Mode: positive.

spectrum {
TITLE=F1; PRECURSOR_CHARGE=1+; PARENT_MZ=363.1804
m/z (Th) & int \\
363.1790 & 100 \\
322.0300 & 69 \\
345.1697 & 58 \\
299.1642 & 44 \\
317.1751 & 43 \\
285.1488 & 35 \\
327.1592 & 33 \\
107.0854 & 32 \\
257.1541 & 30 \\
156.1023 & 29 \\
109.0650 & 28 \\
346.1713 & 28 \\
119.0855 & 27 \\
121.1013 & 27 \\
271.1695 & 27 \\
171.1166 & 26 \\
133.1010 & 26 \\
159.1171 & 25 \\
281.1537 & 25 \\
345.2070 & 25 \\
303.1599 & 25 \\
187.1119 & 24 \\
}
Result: Ion C20H27O6+, likely [M+H]+ of C20H26O6; structure open. Retention 7.6 min.
Fragment ions: 107.0854 C8H11+; 109.0650 C7H9O+; 119.0855 C9H11+; 133.1010 C10H13+; 159.1171 C12H15+; 171.1166 C13H15+; 187.1119 C13H15O+; 257.1541 C17H21O2+; 271.1695 C18H23O2+; 281.1537 C19H21O2+; 285.1488 C18H21O3+; 299.1642 C19H23O3+; 303.1599 C18H23O4+; 317.1751 C19H25O4+; 327.1592 C20H23O4+; 345.1697 C20H25O5+; 363.1790 precursor

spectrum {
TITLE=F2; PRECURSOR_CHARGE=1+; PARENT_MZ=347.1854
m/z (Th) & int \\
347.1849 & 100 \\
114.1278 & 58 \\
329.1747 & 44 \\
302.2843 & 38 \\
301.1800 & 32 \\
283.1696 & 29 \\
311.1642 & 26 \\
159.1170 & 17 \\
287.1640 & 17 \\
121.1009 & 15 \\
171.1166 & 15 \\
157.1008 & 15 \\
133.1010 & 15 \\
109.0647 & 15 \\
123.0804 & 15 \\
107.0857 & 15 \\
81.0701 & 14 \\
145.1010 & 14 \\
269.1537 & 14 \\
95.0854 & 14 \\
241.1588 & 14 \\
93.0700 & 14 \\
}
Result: Composition C20H27O5+; not identified further. Retention 8.1 min.
Fragment ions: 81.0701 C6H9+; 93.0700 C7H9+; 95.0854 C7H11+; 107.0857 C8H11+; 109.0647 C7H9O+; 133.1010 C10H13+; 145.1010 C11H13+; 157.1008 C12H13+; 159.1170 C12H15+; 171.1166 C13H15+; 241.1588 C17H21O+; 269.1537 C18H21O2+; 283.1696 C19H23O2+; 287.1640 C18H23O3+; 301.1800 C19H25O3+; 311.1642 C20H23O3+; 329.1747 C20H25O4+; 347.1849 precursor

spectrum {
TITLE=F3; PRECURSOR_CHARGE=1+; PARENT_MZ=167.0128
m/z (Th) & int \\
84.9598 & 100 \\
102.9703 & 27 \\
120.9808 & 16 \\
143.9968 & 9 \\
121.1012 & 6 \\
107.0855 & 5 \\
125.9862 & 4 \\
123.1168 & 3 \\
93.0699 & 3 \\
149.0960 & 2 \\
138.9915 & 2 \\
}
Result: Likely inorganic or metal-containing ion. Retention 8.0 min.

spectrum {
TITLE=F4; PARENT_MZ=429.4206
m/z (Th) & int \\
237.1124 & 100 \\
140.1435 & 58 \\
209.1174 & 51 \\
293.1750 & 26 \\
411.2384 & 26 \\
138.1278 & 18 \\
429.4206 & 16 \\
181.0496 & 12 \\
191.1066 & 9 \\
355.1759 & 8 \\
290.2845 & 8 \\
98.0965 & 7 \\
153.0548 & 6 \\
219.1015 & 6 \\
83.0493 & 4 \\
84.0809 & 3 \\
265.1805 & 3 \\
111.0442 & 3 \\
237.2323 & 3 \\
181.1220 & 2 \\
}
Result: Composition C29H53N2+; not identified further. This scan alone may not settle the call. Much of the strong signal is not assigned to this ion. Retention 8.2 min.

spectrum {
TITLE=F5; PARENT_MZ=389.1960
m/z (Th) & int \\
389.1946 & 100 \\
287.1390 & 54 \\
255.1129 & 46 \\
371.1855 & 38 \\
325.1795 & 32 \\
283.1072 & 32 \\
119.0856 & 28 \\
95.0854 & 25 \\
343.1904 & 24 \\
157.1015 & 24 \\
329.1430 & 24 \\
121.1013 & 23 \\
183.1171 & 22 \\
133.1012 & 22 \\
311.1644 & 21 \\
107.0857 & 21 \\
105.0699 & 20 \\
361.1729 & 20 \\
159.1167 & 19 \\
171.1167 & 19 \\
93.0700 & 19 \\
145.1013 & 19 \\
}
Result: Composition C22H29O6+; not identified further. Retention 7.7 min.
Fragment ions: 93.0700 C7H9+; 95.0854 C7H11+; 105.0699 C8H9+; 107.0857 C8H11+; 119.0856 C9H11+; 133.1012 C10H13+; 145.1013 C11H13+; 157.1015 C12H13+; 159.1167 C12H15+; 171.1167 C13H15+; 183.1171 C14H15+; 311.1644 C20H23O3+; 325.1795 C21H25O3+; 343.1904 C21H27O4+; 371.1855 C22H27O5+; 389.1946 precursor

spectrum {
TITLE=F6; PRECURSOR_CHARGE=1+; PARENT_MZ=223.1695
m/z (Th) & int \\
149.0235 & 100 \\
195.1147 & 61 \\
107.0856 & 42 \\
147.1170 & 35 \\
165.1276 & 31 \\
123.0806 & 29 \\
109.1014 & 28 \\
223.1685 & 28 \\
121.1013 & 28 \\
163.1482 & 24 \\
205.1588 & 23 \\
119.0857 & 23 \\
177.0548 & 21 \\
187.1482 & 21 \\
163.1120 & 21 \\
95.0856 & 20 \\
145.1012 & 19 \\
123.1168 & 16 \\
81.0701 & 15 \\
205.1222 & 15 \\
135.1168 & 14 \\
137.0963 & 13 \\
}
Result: Composition C14H23O2+; not identified further. Retention 8.3 min.
Fragment ions: 81.0701 C6H9+; 95.0856 C7H11+; 107.0856 C8H11+; 109.1014 C8H13+; 119.0857 C9H11+; 123.1168 C9H15+; 135.1168 C10H15+; 137.0963 C9H13O+; 145.1012 C11H13+; 147.1170 C11H15+; 163.1120 C11H15O+; 163.1482 C12H19+; 165.1276 C11H17O+; 187.1482 C14H19+; 205.1588 C14H21O+; 223.1685 precursor

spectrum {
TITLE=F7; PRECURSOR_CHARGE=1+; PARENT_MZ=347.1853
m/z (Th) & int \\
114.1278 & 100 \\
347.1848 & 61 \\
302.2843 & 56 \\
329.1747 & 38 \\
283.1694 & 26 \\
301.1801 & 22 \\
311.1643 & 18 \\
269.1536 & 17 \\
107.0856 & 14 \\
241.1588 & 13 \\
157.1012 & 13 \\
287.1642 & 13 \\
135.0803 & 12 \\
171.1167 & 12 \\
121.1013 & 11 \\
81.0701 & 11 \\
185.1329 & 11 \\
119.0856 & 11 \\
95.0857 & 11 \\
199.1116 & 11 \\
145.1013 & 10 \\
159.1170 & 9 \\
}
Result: Composition C20H27O5+; not identified further. Retention 7.8 min.
Fragment ions: 81.0701 C6H9+; 95.0857 C7H11+; 107.0856 C8H11+; 119.0856 C9H11+; 135.0803 C9H11O+; 145.1013 C11H13+; 157.1012 C12H13+; 159.1170 C12H15+; 171.1167 C13H15+; 185.1329 C14H17+; 199.1116 C14H15O+; 241.1588 C17H21O+; 269.1536 C18H21O2+; 283.1694 C19H23O2+; 287.1642 C18H23O3+; 301.1801 C19H25O3+; 311.1643 C20H23O3+; 329.1747 C20H25O4+; 347.1848 precursor

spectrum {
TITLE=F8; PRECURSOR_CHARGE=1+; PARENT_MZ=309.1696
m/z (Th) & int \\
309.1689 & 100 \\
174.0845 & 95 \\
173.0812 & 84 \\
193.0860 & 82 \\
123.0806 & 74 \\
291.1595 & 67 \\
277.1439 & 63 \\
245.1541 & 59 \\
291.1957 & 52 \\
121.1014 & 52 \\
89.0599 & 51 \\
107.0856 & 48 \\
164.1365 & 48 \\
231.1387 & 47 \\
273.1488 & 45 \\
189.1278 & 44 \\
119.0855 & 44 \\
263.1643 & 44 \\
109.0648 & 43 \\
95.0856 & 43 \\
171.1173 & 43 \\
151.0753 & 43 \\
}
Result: Composition C17H25O5+; not identified further. This scan alone may not settle the call. Retention 7.5 min.
Fragment ions: 95.0856 C7H11+; 107.0856 C8H11+; 109.0648 C7H9O+; 119.0855 C9H11+; 151.0753 C9H11O2+; 171.1173 C13H15+; 173.0812 C8H13O4+; 189.1278 C13H17O+; 193.0860 C11H13O3+; 231.1387 C15H19O2+; 245.1541 C16H21O2+; 263.1643 C16H23O3+; 273.1488 C17H21O3+; 277.1439 C16H21O4+; 291.1595 C17H23O4+; 309.1689 precursor

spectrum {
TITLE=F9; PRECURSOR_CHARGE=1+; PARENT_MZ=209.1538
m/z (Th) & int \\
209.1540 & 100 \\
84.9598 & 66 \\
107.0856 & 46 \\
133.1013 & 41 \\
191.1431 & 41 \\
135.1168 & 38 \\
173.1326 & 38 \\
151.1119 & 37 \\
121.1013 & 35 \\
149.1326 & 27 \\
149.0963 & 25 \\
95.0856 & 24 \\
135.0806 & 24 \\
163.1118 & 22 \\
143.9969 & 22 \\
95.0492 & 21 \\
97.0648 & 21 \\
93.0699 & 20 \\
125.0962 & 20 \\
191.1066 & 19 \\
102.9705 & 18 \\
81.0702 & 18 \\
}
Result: Composition C13H21O2+; not identified further. Retention 8.2 min.
Fragment ions: 81.0702 C6H9+; 93.0699 C7H9+; 95.0492 C6H7O+; 95.0856 C7H11+; 97.0648 C6H9O+; 107.0856 C8H11+; 125.0962 C8H13O+; 133.1013 C10H13+; 135.0806 C9H11O+; 135.1168 C10H15+; 149.0963 C10H13O+; 149.1326 C11H17+; 151.1119 C10H15O+; 163.1118 C11H15O+; 173.1326 C13H17+; 191.1431 C13H19O+; 209.1540 precursor

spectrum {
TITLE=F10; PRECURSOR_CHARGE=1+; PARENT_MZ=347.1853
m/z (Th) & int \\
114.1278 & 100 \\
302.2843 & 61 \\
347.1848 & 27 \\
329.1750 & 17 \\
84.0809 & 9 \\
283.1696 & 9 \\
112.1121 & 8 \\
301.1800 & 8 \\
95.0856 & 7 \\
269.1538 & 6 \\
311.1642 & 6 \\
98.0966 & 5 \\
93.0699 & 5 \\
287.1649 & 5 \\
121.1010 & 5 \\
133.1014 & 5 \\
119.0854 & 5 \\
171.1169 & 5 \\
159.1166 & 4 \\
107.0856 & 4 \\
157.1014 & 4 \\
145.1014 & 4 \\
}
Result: Composition C20H27O5+; not identified further. Much of the strong signal is not assigned to this ion. Retention 7.9 min.

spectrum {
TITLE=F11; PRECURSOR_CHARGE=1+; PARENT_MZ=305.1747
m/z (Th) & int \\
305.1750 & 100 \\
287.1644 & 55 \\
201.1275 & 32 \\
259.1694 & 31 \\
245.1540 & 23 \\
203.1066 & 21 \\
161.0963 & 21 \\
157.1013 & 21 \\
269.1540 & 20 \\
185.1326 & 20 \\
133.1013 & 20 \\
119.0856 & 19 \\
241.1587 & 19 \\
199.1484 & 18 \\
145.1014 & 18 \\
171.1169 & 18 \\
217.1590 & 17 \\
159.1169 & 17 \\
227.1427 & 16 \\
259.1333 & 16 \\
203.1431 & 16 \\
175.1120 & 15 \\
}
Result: Composition C18H25O4+; not identified further. This scan alone may not settle the call. Retention 7.6 min.
Fragment ions: 119.0856 C9H11+; 133.1013 C10H13+; 145.1014 C11H13+; 157.1013 C12H13+; 159.1169 C12H15+; 161.0963 C11H13O+; 171.1169 C13H15+; 175.1120 C12H15O+; 185.1326 C14H17+; 199.1484 C15H19+; 201.1275 C14H17O+; 203.1066 C13H15O2+; 203.1431 C14H19O+; 217.1590 C15H21O+; 227.1427 C16H19O+; 241.1587 C17H21O+; 245.1540 C16H21O2+; 259.1333 C16H19O3+; 259.1694 C17H23O2+; 269.1540 C18H21O2+; 287.1644 C18H23O3+; 305.1750 precursor

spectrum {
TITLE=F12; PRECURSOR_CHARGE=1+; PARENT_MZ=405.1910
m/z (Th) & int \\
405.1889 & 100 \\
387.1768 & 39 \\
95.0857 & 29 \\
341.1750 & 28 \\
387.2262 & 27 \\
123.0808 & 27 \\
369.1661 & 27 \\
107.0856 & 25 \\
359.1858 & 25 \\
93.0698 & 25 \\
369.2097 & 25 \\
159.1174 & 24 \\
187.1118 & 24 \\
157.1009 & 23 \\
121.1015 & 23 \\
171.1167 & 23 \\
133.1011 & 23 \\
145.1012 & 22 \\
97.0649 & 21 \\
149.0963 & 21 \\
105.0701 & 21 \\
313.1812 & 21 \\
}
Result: Ion C22H29O7+, likely [M+H]+ of C22H28O7; structure open. Retention 7.4 min.
Fragment ions: 93.0698 C7H9+; 95.0857 C7H11+; 97.0649 C6H9O+; 105.0701 C8H9+; 107.0856 C8H11+; 133.1011 C10H13+; 145.1012 C11H13+; 149.0963 C10H13O+; 157.1009 C12H13+; 159.1174 C12H15+; 171.1167 C13H15+; 187.1118 C13H15O+; 341.1750 C21H25O4+; 359.1858 C21H27O5+; 405.1889 precursor

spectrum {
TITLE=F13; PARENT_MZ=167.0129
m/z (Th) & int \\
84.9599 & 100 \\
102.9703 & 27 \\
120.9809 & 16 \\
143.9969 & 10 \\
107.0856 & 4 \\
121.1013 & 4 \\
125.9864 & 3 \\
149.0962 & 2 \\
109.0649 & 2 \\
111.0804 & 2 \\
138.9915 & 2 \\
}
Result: Likely inorganic or metal-containing ion. Retention 8.3 min.

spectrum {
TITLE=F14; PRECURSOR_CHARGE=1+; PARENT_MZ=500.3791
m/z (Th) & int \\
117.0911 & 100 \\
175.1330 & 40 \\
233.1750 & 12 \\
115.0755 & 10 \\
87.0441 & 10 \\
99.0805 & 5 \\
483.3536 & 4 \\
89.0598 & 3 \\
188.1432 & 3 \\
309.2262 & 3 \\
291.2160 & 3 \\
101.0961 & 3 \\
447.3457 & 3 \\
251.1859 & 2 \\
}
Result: Likely PPG (8), CC(O)COC(C)COC(C)COC(C)COC(C)COC(C)COC(C)COC(C)CO (C24H50O9, [M+NH4]+). Likely class: Organooxygen compounds. Retention 7.8 min.
Ranked candidates for C24H50O9 [M+NH4]+: 0.76 PPG (8), CC(O)COC(C)COC(C)COC(C)COC(C)COC(C)COC(C)COC(C)CO; 0.05 OCCCOCCCOCCCOCCCOCCCOCCCOCCCOCCCO; 0.04 CC(O)COC(C)COC(C)COC(C)COCC(C)OCC(C)OCC(C)OCC(C)O; 0.15 something else
Fragment ions: 87.0441 C4H7O2+; 99.0805 C6H11O+; 115.0755 C6H11O2+; 117.0911 C6H13O2+; 175.1330 C9H19O3+; 233.1750 C12H25O4+; 483.3536 C24H51O9+

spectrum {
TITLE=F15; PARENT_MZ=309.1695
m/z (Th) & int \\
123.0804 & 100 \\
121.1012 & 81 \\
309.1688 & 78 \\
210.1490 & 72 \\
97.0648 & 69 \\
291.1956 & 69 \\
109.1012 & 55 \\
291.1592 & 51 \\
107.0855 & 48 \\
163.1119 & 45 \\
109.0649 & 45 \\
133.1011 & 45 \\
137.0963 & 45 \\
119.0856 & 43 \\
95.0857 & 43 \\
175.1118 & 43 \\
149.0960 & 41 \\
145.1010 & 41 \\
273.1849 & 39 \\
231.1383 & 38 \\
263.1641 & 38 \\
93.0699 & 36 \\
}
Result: Tentative composition C17H25O5+. Retention 8.0 min.
Fragment ions: 93.0699 C7H9+; 95.0857 C7H11+; 97.0648 C6H9O+; 107.0855 C8H11+; 109.0649 C7H9O+; 109.1012 C8H13+; 119.0856 C9H11+; 133.1011 C10H13+; 137.0963 C9H13O+; 145.1010 C11H13+; 149.0960 C10H13O+; 163.1119 C11H15O+; 175.1118 C12H15O+; 231.1383 C15H19O2+; 263.1641 C16H23O3+; 291.1592 C17H23O4+; 309.1688 precursor

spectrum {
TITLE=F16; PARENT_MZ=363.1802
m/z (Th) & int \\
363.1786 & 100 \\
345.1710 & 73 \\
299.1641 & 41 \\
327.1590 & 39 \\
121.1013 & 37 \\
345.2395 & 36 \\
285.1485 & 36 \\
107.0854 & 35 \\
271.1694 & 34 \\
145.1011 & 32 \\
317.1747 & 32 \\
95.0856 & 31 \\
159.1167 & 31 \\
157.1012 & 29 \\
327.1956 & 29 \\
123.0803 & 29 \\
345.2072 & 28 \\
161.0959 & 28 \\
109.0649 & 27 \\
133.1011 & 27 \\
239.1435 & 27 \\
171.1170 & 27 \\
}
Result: Ion C20H27O6+, likely [M+H]+ of C20H26O6; structure open. Retention 8.1 min.
Fragment ions: 95.0856 C7H11+; 107.0854 C8H11+; 109.0649 C7H9O+; 133.1011 C10H13+; 145.1011 C11H13+; 157.1012 C12H13+; 159.1167 C12H15+; 161.0959 C11H13O+; 171.1170 C13H15+; 239.1435 C17H19O+; 271.1694 C18H23O2+; 285.1485 C18H21O3+; 299.1641 C19H23O3+; 317.1747 C19H25O4+; 327.1590 C20H23O4+; 363.1786 precursor

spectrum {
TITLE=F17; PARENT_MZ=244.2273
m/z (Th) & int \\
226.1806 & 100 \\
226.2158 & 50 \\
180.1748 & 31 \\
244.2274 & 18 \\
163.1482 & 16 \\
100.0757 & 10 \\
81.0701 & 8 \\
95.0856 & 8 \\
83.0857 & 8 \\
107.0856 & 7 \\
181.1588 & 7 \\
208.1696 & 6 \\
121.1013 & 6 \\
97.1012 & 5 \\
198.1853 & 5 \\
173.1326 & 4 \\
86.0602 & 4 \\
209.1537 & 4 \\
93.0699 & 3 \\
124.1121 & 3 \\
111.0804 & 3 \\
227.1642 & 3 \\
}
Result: Ion C14H30NO2+, likely [M+H]+ of C14H29NO2; structure open. Retention 7.4 min.
Fragment ions: 81.0701 C6H9+; 83.0857 C6H11+; 86.0602 C4H8NO+; 95.0856 C7H11+; 97.1012 C7H13+; 100.0757 C5H10NO+; 107.0856 C8H11+; 163.1482 C12H19+; 180.1748 C12H22N+; 181.1588 C12H21O+; 198.1853 C12H24NO+; 226.2158 C14H28NO+; 244.2274 precursor

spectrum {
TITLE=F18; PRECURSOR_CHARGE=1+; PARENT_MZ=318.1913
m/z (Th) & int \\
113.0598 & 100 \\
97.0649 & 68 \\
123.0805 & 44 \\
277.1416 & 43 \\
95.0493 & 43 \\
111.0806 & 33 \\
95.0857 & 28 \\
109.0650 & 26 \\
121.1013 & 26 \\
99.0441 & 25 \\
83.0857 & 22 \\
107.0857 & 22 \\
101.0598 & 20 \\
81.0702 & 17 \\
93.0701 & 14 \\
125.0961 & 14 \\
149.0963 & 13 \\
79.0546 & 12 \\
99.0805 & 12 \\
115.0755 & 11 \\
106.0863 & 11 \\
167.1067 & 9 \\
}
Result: Ion C15H28NO6+, likely [M+NH4]+ of C15H24O6; structure open. Retention 8.4 min.
Fragment ions: 79.0546 C6H7+; 81.0702 C6H9+; 83.0857 C6H11+; 93.0701 C7H9+; 95.0493 C6H7O+; 95.0857 C7H11+; 97.0649 C6H9O+; 99.0441 C5H7O2+; 99.0805 C6H11O+; 101.0598 C5H9O2+; 107.0857 C8H11+; 109.0650 C7H9O+; 111.0806 C7H11O+; 113.0598 C6H9O2+; 115.0755 C6H11O2+; 125.0961 C8H13O+; 149.0963 C10H13O+; 167.1067 C10H15O2+

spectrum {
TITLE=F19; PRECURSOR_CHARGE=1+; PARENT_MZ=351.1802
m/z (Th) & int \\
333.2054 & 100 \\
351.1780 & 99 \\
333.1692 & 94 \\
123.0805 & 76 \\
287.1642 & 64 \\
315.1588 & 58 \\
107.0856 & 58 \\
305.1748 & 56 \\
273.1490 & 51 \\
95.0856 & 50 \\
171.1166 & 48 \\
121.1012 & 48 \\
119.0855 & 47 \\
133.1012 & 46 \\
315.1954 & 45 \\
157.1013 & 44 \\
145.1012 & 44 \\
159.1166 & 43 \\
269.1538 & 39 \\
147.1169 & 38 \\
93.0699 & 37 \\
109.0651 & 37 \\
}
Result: Ion C19H27O6+, likely [M+H]+ of C19H26O6; structure open. Retention 7.8 min.
Fragment ions: 93.0699 C7H9+; 95.0856 C7H11+; 107.0856 C8H11+; 109.0651 C7H9O+; 119.0855 C9H11+; 133.1012 C10H13+; 145.1012 C11H13+; 147.1169 C11H15+; 157.1013 C12H13+; 159.1166 C12H15+; 171.1166 C13H15+; 269.1538 C18H21O2+; 273.1490 C17H21O3+; 287.1642 C18H23O3+; 305.1748 C18H25O4+; 315.1588 C19H23O4+; 333.1692 C19H25O5+; 351.1780 precursor

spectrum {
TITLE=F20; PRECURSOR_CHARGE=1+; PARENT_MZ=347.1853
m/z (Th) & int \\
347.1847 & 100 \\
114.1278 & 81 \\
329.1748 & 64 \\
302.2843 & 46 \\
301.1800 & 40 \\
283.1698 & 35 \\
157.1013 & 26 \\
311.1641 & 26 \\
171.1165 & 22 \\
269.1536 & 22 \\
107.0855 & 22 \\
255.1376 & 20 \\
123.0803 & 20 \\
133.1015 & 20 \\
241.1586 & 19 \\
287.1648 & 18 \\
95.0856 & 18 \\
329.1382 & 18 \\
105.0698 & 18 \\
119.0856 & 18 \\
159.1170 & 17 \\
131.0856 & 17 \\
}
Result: Composition C20H27O5+; not identified further. Retention 7.7 min.
Fragment ions: 95.0856 C7H11+; 105.0698 C8H9+; 107.0855 C8H11+; 119.0856 C9H11+; 131.0856 C10H11+; 133.1015 C10H13+; 157.1013 C12H13+; 159.1170 C12H15+; 171.1165 C13H15+; 241.1586 C17H21O+; 255.1376 C17H19O2+; 269.1536 C18H21O2+; 283.1698 C19H23O2+; 287.1648 C18H23O3+; 301.1800 C19H25O3+; 311.1641 C20H23O3+; 329.1748 C20H25O4+; 347.1847 precursor

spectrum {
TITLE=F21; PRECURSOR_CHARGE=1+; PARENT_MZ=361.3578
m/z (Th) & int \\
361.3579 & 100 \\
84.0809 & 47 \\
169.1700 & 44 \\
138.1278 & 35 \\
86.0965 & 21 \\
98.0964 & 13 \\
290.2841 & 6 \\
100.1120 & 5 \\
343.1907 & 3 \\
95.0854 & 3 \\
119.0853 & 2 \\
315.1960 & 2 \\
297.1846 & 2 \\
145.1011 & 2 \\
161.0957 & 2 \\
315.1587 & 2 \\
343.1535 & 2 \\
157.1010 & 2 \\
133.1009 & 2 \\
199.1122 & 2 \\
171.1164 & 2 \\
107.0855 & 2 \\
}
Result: Tentative formulas, best first: C24H45N2+, score 0.73. If C24H45N2+: fragment formulas: 290.2841 C20H36N+, 171.1164 C13H15+, 169.1700 C10H21N2+, 157.1010 C12H13+, 145.1011 C11H13+, 138.1278 C9H16N+, 133.1009 C10H13+, 119.0853 C9H11+, 107.0855 C8H11+, 100.1120 C6H14N+, 98.0964 C6H12N+, 95.0854 C7H11+, 86.0965 C5H12N+, 84.0809 C5H10N+. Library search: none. Retention 8.1 min.

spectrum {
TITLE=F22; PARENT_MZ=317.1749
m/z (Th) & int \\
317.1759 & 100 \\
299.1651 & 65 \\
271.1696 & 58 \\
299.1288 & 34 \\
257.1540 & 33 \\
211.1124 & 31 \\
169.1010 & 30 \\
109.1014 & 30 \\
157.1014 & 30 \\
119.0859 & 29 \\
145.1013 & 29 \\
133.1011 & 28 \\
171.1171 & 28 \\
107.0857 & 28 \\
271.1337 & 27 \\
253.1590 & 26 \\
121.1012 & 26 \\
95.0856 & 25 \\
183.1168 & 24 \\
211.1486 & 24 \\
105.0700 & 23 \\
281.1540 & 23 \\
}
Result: Ion C19H25O4+, likely [M+H]+ of C19H24O4; structure open. Retention 7.2 min.
Fragment ions: 95.0856 C7H11+; 105.0700 C8H9+; 107.0857 C8H11+; 109.1014 C8H13+; 119.0859 C9H11+; 133.1011 C10H13+; 145.1013 C11H13+; 157.1014 C12H13+; 169.1010 C13H13+; 171.1171 C13H15+; 183.1168 C14H15+; 211.1124 C15H15O+; 211.1486 C16H19+; 253.1590 C18H21O+; 257.1540 C17H21O2+; 271.1337 C17H19O3+; 271.1696 C18H23O2+; 281.1540 C19H21O2+; 299.1651 C19H23O3+; 317.1759 precursor

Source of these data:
Source given for the study: environmental samples
Mass spectrometer: Q Exactive
Run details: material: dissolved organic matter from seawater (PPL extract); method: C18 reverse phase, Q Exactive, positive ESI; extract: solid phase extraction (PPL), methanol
Dataset: Lab ETNP 2017 and 2018
Repository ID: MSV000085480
